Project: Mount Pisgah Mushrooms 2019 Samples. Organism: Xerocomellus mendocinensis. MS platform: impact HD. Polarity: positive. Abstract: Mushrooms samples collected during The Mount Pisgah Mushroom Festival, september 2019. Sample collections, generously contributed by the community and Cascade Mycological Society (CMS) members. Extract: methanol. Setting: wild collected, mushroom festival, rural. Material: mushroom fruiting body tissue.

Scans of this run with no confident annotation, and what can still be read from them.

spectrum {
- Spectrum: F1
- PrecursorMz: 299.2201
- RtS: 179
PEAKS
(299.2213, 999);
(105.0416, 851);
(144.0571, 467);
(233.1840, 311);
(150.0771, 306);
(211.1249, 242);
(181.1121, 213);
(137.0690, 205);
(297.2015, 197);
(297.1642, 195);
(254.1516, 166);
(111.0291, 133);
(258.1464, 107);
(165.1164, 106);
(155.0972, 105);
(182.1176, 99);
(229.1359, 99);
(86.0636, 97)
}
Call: Formula: undetermined. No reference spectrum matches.

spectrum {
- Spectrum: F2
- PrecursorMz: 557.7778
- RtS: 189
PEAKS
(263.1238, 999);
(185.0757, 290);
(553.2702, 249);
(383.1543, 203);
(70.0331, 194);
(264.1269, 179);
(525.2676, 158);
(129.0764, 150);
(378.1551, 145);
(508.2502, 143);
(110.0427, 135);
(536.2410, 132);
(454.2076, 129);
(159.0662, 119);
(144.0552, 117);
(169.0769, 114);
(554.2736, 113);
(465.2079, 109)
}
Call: By mass alone: 144.0552 C8H6N3+. Formula: undetermined. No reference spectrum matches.

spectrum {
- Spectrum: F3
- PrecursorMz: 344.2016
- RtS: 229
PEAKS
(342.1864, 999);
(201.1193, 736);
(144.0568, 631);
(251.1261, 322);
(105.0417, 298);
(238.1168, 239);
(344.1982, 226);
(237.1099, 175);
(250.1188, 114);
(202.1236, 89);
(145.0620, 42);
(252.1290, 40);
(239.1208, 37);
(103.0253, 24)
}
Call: Formula candidates: C16H30N3O3S+, score 0.21. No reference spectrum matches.

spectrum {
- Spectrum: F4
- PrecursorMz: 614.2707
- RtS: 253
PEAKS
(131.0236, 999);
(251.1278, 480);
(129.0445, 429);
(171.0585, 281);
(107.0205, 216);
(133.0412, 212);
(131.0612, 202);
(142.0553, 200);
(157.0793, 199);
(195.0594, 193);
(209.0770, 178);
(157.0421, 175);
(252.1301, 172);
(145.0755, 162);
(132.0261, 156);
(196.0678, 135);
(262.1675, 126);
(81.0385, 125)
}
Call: By mass alone: 145.0755 C9H9N2+, 129.0445 C8H5N2+. Formula: undetermined. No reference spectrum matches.

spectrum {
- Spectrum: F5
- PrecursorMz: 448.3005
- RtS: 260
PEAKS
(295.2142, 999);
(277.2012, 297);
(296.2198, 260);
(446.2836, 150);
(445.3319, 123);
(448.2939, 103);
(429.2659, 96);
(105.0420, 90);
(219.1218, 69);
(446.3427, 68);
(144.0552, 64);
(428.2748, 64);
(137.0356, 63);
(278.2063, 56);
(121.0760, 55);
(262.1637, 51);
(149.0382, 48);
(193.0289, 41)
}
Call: By mass alone: 144.0552 C8H6N3+, 121.0760 C7H9N2+. Formula: undetermined. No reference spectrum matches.

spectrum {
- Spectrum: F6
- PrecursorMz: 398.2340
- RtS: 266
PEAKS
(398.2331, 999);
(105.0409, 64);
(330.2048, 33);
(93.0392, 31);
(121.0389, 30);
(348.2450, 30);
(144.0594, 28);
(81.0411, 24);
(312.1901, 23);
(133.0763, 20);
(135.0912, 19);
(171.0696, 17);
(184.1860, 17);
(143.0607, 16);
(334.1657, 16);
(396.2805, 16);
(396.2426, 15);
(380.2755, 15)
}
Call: By mass alone: 143.0607 C9H7N2+, 135.0912 C8H11N2+, 133.0763 C8H9N2+. Formula: undetermined. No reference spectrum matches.

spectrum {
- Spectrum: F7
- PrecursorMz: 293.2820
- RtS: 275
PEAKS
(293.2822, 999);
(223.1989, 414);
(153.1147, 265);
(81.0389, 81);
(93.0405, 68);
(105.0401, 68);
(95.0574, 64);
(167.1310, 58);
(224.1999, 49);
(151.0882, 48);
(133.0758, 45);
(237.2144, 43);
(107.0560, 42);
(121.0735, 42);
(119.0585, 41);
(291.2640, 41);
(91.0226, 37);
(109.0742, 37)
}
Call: Formula: undetermined. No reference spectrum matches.

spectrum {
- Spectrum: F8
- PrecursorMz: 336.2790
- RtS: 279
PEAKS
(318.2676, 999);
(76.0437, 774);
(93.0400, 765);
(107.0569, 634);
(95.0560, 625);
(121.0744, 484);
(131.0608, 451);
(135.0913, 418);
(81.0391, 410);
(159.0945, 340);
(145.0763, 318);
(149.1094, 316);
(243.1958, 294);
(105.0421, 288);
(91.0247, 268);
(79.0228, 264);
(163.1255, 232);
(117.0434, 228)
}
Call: Losses from the precursor: H2O to 318.2676. By mass alone: 135.0913 C8H11N2+, 131.0608 C8H7N2+. Formula: undetermined. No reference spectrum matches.

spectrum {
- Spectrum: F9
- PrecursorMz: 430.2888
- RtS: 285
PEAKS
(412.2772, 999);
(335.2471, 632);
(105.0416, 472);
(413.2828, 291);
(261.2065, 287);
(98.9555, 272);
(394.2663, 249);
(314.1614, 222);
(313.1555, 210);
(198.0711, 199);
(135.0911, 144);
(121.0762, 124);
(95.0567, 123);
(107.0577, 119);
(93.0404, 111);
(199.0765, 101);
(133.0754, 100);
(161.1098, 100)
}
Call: Losses from the precursor: H2O to 412.2772, 2 H2O to 394.2663. By mass alone: 135.0911 C8H11N2+, 133.0754 C8H9N2+, 121.0762 C7H9N2+. Formula: undetermined. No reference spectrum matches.

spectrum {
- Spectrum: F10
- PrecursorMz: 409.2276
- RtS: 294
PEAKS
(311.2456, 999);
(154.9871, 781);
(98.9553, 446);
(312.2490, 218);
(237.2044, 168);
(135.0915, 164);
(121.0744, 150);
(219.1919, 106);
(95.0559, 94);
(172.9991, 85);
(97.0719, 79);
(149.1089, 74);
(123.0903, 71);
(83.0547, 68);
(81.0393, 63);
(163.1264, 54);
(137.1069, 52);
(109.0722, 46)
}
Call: By mass alone: 137.1069 C8H13N2+, 135.0915 C8H11N2+. Formula: undetermined. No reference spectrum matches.

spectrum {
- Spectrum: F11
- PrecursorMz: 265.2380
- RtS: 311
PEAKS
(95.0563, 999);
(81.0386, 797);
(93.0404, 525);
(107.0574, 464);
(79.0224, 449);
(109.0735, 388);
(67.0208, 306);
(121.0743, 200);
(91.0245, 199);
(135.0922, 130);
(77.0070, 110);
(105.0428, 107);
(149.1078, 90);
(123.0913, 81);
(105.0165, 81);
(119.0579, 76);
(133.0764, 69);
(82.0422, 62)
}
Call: By mass alone: 149.1078 C9H13N2+, 123.0913 C7H11N2+. Formula: undetermined. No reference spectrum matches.

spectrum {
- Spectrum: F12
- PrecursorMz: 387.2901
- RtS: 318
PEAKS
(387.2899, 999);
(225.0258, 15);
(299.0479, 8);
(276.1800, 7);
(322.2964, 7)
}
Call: Tentative composition C25H39O3+.

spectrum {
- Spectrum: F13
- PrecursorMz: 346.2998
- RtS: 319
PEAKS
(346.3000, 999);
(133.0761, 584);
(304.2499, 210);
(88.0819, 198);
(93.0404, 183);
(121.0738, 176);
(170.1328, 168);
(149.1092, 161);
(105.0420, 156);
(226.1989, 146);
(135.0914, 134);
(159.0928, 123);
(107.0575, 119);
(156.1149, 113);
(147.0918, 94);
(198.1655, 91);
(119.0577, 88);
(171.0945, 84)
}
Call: By mass alone: 135.0914 C8H11N2+, 133.0761 C8H9N2+. Formula: undetermined. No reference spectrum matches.

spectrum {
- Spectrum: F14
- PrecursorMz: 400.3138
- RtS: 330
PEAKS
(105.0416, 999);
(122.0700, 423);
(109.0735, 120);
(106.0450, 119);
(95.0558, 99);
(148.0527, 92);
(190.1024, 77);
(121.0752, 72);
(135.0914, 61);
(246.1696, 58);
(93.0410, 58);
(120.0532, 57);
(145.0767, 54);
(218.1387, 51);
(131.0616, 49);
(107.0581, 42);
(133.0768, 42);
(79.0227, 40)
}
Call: By mass alone: 135.0914 C8H11N2+, 121.0752 C7H9N2+. Formula: undetermined. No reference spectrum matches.

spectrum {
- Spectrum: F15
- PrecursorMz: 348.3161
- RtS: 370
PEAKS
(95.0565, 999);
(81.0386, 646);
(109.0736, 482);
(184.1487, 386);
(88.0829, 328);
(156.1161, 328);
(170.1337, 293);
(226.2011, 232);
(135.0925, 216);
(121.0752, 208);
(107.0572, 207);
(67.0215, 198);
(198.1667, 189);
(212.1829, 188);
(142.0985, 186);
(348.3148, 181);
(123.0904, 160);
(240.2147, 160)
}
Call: By mass alone: 121.0752 C7H9N2+. Formula: undetermined. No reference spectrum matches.

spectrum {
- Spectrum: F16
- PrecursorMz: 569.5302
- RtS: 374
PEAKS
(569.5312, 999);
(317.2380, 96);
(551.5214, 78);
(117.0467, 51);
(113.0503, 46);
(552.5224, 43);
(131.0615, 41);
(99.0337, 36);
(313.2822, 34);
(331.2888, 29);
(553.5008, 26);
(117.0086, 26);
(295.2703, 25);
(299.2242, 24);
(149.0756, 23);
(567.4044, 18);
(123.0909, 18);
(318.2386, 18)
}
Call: By mass alone: 123.0909 C7H11N2+. Formula: undetermined. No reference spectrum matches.

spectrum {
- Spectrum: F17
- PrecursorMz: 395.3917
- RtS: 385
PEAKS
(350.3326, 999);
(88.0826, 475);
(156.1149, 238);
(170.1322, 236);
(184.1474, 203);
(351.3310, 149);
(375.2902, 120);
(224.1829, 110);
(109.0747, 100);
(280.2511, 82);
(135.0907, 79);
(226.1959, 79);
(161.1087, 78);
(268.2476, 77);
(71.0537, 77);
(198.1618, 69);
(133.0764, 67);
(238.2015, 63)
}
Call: Losses from the precursor: C2H7N to 350.3326. By mass alone: 133.0764 C8H9N2+. Formula: undetermined. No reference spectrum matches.

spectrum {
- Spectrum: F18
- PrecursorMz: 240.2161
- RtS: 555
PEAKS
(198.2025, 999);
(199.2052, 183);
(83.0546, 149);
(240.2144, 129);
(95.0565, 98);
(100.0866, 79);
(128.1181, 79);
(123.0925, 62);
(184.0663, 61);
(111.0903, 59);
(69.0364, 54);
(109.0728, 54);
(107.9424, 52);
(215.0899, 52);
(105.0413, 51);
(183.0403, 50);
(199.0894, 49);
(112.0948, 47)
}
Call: By mass alone: 100.0866 C4H10N3+. Formula: undetermined. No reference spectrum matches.
